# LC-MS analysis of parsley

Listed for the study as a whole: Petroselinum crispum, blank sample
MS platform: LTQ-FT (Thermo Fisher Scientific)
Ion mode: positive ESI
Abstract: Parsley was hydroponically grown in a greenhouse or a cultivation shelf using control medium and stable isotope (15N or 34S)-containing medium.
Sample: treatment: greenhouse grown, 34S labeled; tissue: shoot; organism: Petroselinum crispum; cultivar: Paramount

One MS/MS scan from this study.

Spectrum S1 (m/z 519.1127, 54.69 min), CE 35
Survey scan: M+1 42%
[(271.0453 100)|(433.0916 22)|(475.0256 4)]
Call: Tentative formulas, best first: C24H23O13+, score 0.86. If right, neutral C24H22O13, [M+H]+.
